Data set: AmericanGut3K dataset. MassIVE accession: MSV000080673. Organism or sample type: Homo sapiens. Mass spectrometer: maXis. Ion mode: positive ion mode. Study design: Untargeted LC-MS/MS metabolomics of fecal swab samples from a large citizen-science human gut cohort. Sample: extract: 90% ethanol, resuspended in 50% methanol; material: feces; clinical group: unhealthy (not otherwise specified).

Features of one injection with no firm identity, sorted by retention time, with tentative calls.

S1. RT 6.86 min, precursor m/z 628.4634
[628.463,100] "precursor"; [612.443,5]; [611.437,14] "C31H63O11+ (NH3 lost)"; [575.410,23]; [429.228,4]; [271.263,2] "C17H35O2+"; [255.238,2]; [235.115,3]; [221.139,2] "C10H21O5+"; [191.090,4]; [183.210,3]; [177.112,8]; [175.099,2] "C11H13NO+•"; [147.066,3] "C6H11O4+"; [133.087,11]; [131.073,2]; [127.148,2] "C9H19+"; [103.039,23] "C4H7O3+"; [99.118,2] "C7H15+"; [89.060,15] "C4H9O2+"; [87.044,3] "C4H7O2+"; [85.102,4] "C6H13+"
Assignment: [M+NH4]+ of C31H62O11; a weak lead is CCCCCCCCCCCCCOCCOCCOCCOCCOCCOCCOCCOCCOCC(=O)O or something close to it. Class: Carboxylic acids and derivatives. Confidence 0.57.
Structure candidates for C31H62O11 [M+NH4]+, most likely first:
CCCCCCCCCCCCCOCCOCCOCCOCCOCCOCCOCCOCCOCC(=O)O: 57%
other: 43%

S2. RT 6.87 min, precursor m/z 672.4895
[672.490,100] "precursor"; [669.368,3]; [657.368,3]; [656.460,4] "C32H66NO12+ (CH4 lost)"; [655.463,7] "C33H67O12+ (NH3 lost)"; [619.441,18] "C33H63O10+ (2 H2O + NH3 lost)"; [279.149,2]; [271.262,2]; [255.232,2] "C16H31O2+"; [235.118,2] "C10H19O6+"; [207.133,2]; [183.212,3] "C13H27+"; [177.113,6]; [166.094,2]; [147.067,5]; [133.088,4]; [131.069,2]; [103.077,3] "C5H11O2+"; [103.039,22] "C4H7O3+"; [89.060,17] "C4H9O2+"; [87.044,5] "C4H7O2+"; [85.102,2] "C6H13+"
Assignment: [M+NH4]+ of C33H66O12; a weak lead is CCCCCCCCCCCCCOCCOCCOCCOCCOCCOCCOCCOCCOCCOCC(=O)O or something close to it. Confidence 0.61.
Structure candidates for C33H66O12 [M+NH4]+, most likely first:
CCCCCCCCCCCCCOCCOCCOCCOCCOCCOCCOCCOCCOCCOCC(=O)O: 61%
other: 39%

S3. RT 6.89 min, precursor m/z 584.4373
[584.436,100] "precursor"; [582.335,9]; [581.332,17]; [568.411,8] "C28H58NO10+ (CH4 lost)"; [567.413,20] "C29H59O10+ (NH3 lost)"; [531.385,16]; [521.315,5]; [461.288,4]; [385.206,5] "C16H33O10+ (C13H29N lost)"; [271.261,3]; [255.235,5] "C16H31O2+"; [235.118,3] "C10H19O6+"; [191.092,5] "C8H15O5+"; [183.215,4]; [177.116,8]; [163.097,3] "C7H15O4+"; [147.063,5]; [133.087,9]; [131.069,4]; [103.040,32] "C4H7O3+"; [89.061,11] "C4H9O2+"; [87.044,3] "C4H7O2+"
Assignment: Best ion formula, uncertain: C29H62NO10+. Confidence 0.81.

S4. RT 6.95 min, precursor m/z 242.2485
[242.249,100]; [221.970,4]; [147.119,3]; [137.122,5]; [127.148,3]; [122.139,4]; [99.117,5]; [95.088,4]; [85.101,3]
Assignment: Best ion formula, uncertain: C15H32NO+.

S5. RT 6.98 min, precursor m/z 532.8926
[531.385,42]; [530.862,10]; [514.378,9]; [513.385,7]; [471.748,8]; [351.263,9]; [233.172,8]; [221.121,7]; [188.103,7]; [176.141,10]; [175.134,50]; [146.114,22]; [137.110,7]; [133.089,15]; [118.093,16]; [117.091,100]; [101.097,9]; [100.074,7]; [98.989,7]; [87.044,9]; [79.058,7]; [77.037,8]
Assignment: Fragments with one fitting formula: 101.097 C6H13O+, 87.044 C4H7O2+. Formula: undetermined. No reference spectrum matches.

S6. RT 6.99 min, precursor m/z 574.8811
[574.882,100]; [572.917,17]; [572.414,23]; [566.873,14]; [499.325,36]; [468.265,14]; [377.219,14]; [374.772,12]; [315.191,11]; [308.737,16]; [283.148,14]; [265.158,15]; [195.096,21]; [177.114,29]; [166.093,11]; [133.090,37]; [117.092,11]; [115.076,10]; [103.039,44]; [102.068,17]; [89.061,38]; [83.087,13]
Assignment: Fragments with one fitting formula: 117.092 C6H13O2+, 115.076 C6H11O2+, 103.039 C4H7O3+, 89.061 C4H9O2+, 83.087 C6H11+. Formula: undetermined. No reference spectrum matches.

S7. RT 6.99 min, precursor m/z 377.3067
[377.306,100] "precursor"; [375.294,4]; [359.297,4] "C24H39O2+ (H2O lost)"; [321.251,11]; [317.251,3] "C21H33O2+ (C3H8O lost)"; [313.287,3]; [233.188,3]; [227.187,4]; [199.150,3]; [195.123,8]; [180.146,13]; [179.144,60] "C12H19O+ (C12H22O2 lost)"; [177.112,3]; [163.152,3]; [149.133,3] "C11H17+"; [147.115,3]; [133.088,7]; [123.077,7]; [109.103,6]; [90.067,4]; [89.061,11]; [83.096,4]
Assignment: Ion C24H41O3+, likely [M+H]+ of C24H40O3; structure open. This scan alone may not settle the call. Confidence 0.74.

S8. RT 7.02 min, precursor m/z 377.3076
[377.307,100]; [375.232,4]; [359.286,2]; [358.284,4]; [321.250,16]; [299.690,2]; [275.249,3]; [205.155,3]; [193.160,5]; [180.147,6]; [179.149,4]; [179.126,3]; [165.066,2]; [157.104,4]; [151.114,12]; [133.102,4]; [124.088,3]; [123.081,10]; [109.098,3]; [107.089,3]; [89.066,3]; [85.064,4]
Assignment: Best ion formula, uncertain: C24H41O3+. This scan alone may not settle the call.

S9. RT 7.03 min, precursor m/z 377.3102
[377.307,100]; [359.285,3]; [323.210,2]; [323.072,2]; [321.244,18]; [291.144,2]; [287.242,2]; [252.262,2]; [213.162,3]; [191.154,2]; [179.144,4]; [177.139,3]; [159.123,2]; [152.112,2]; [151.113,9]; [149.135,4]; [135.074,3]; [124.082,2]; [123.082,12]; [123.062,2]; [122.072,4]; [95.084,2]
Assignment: Fragments with one fitting formula: 151.113 C10H15O+, 123.082 C8H11O+. Formula: undetermined. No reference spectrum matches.

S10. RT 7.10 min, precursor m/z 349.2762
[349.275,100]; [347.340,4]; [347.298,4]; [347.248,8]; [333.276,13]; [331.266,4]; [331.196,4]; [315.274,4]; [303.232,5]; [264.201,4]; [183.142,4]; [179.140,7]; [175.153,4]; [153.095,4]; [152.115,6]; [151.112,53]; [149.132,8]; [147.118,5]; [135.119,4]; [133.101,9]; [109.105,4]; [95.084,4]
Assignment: Fragments with one fitting formula: 149.132 C11H17+, 147.118 C11H15+. Formula: undetermined. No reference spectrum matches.

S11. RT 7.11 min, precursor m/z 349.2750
[349.275,100] "precursor"; [347.345,4]; [347.258,5]; [333.277,5]; [304.238,6]; [293.219,4]; [235.203,5]; [219.177,5]; [193.158,7]; [187.111,5]; [161.132,5] "C12H17+ (C10H20O3 lost)"; [159.115,6]; [151.113,65] "C10H15O+ (C12H22O2 lost)"; [145.102,5] "C11H13+"; [135.122,6]; [123.081,9] "C8H11O+"; [122.076,4]; [121.101,4] "C9H13+"; [119.085,5] "C9H11+"; [109.101,5] "C8H13+"; [97.103,5] "C7H13+"; [95.086,4] "C7H11+"
Assignment: Best ion formula, uncertain: C22H37O3+. Confidence 0.57.
Structure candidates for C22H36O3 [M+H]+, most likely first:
COCC1CC2(C)C(CCC3C2CCC2(C)C3CCC2(C)O)CC1=O: 14%
C=CCCC=C(C)CC(C)C=CC=CCC1CC(O)C(C)C(C)(O)O1: 5%
CC(C=CC1COC(C)(C)OC1(C)C)C1CCC2C(=O)CCCC21C: 3%
other: 78%

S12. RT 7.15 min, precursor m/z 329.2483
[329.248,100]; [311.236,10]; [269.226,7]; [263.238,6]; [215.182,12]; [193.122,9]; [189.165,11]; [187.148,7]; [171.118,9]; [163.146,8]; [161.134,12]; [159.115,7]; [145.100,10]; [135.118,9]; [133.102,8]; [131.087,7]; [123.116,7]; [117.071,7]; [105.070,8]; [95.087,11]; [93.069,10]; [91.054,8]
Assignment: The ion is C22H33O2+.

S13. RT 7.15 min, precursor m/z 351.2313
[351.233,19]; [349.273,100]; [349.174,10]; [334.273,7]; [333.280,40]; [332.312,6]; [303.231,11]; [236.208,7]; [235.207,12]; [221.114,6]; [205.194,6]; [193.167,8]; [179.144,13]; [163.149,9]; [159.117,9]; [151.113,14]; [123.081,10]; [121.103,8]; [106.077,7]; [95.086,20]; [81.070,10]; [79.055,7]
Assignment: Best ion formula, uncertain: C22H32NaO2+. This ion alone may not settle the call.

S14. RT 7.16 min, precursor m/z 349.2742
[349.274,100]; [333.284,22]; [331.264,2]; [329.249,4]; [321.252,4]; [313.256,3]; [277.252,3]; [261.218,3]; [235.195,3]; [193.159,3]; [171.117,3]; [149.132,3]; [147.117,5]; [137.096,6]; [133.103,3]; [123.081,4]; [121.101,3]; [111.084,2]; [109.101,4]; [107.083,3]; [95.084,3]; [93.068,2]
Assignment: The ion is C22H37O3+. This scan alone may not settle the call.

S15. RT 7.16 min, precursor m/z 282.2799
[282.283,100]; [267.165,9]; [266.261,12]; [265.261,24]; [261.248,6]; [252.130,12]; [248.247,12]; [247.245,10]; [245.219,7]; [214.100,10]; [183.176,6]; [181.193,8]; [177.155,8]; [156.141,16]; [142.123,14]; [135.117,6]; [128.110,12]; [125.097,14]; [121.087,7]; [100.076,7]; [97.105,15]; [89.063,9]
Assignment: Neutral losses: H2O + NH3 to 247.245. Formula: undetermined. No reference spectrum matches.

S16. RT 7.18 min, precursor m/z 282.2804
[282.280,100] "precursor"; [266.260,5]; [265.253,16] "C18H33O+ (NH3 lost)"; [247.239,10]; [212.201,3] "C13H26NO+ (C5H10 lost)"; [184.170,4] "C11H22NO+ (C7H14 lost)"; [156.140,4] "C9H18NO+ (C9H18 lost)"; [149.135,3]; [139.112,3] "C9H15O+ (C9H21N lost)"; [135.119,4]; [128.107,6] "C7H14NO+ (C11H22 lost)"; [121.103,4] "C9H13+ (C9H23NO lost)"; [114.093,4]; [111.117,4] "C8H15+ (C10H21NO lost)"; [109.103,3]; [107.087,4]; [97.101,8] "C7H13+ (C11H23NO lost)"; [97.068,3]; [95.086,4] "C7H11+ (C11H25NO lost)"; [93.069,3] "C7H9+ (C11H27NO lost)"; [83.086,6] "C6H11+ (C12H25NO lost)"; [81.070,4] "C6H9+"
Assignment: Probably FA 18:1 amide, C18H35NO, as [M+H]+. Confidence 0.77.

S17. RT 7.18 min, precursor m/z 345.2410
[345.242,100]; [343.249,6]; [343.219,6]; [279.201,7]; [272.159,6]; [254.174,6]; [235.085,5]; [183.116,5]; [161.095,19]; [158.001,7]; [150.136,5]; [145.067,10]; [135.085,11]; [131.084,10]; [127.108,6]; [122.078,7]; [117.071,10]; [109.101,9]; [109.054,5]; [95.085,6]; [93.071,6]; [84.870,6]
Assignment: The ion is C20H34NaO3+. This ion alone may not settle the call.

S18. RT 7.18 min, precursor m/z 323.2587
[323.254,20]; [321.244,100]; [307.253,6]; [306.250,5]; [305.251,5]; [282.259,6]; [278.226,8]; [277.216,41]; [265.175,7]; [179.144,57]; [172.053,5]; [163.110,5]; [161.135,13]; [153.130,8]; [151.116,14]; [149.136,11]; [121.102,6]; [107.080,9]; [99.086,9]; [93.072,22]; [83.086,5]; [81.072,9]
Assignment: Ion C20H35O3+, likely [M+H]+ of C20H34O3; structure open.

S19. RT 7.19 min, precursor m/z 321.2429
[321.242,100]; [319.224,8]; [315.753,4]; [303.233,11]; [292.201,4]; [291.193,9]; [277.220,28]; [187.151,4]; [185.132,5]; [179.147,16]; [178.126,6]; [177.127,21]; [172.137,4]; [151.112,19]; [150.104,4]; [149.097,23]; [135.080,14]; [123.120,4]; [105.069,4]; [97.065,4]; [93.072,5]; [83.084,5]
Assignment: Ion C20H33O3+, likely [M+H]+ of C20H32O3; structure open.

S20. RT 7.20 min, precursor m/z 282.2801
[282.281,100] "precursor"; [265.253,16] "C18H33O+ (NH3 lost)"; [247.242,9] "C18H31+ (H2O + NH3 lost)"; [198.187,3] "C12H24NO+ (C6H12 lost)"; [177.167,4]; [163.149,4]; [151.151,3]; [149.134,8]; [142.123,4] "C8H16NO+ (C10H20 lost)"; [135.116,5]; [128.107,4] "C7H14NO+ (C11H22 lost)"; [123.116,3]; [121.100,4]; [114.091,7] "C6H12NO+ (C12H24 lost)"; [111.116,5]; [111.081,3] "C7H11O+ (C11H25N lost)"; [109.103,8]; [100.076,5] "C5H10NO+ (C13H26 lost)"; [97.102,7] "C7H13+ (C11H23NO lost)"; [95.087,4] "C7H11+ (C11H25NO lost)"; [83.086,9] "C6H11+ (C12H25NO lost)"; [81.070,6] "C6H9+"
Assignment: Tentatively the lipid FA 18:1 amide (C18H35NO, [M+H]+). Confidence 0.55.

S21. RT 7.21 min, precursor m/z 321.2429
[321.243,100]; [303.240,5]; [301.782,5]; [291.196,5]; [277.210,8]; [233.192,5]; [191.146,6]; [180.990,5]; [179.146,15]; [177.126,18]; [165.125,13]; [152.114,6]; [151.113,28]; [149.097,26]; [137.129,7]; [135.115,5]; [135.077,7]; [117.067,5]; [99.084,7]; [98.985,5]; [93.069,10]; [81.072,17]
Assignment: The ion is C20H33O3+.

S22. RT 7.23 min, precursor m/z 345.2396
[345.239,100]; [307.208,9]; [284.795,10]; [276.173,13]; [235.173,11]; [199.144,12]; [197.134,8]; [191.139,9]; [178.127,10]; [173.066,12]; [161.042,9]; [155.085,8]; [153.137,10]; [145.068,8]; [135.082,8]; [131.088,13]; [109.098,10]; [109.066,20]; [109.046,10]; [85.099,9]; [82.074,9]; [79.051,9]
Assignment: The ion is C20H34NaO3+. This ion alone may not settle the call.
